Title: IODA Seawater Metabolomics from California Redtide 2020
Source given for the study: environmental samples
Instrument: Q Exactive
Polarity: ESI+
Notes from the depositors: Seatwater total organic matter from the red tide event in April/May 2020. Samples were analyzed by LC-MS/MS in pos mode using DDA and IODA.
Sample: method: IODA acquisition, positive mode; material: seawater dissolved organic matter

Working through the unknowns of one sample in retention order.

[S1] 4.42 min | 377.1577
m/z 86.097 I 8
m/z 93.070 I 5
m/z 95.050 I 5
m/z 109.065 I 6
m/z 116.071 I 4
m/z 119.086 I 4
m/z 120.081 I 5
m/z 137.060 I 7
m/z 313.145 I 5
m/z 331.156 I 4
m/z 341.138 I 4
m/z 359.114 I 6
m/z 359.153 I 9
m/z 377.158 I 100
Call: Losses from the precursor: 2 H2O to 341.138. Low-mass fragments fit 120.081 C8H10N+, 119.086 C9H11+, 116.071 C5H10NO2+, 109.065 C7H9O+, 95.050 C6H7O+, 93.070 C7H9+, 86.097 C5H12N+. Possible markers: 120.081 (phenylalanine immonium), 86.097 (leucine or isoleucine immonium).

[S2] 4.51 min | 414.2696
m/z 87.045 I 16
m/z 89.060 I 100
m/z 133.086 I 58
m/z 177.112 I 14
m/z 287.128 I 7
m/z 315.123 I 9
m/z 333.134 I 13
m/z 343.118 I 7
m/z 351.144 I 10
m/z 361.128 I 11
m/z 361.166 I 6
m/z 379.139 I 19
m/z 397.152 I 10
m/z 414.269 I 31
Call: C18H40NO9+; most likely C18H36O9 as [M+NH4]+. No structure assigned. Estimated probability 0.90.
Ranked candidates: C=COCCOCCOCCOCCOCCOCCOCCOCCO as [M+NH4]+ (0.13) | NCCOCCOCCOCCOCCOCCOCCOCCOCCO as [M+H]+ (0.08) | none of these (0.79)
Assigned peaks: m/z 414.269 C18H40NO9+ precursor | m/z 177.112 C8H17O4+ | m/z 89.060 C4H9O2+ | m/z 87.045 C4H7O2+

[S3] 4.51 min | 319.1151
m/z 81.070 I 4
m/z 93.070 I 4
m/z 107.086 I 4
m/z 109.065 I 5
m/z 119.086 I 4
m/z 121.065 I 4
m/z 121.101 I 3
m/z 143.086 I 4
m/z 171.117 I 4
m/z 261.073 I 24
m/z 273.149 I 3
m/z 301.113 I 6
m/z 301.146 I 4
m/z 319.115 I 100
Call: Low-mass fragments fit 143.086 C11H11+, 121.065 C8H9O+, 119.086 C9H11+, 109.065 C7H9O+, 107.086 C8H11+, 93.070 C7H9+, 81.070 C6H9+.
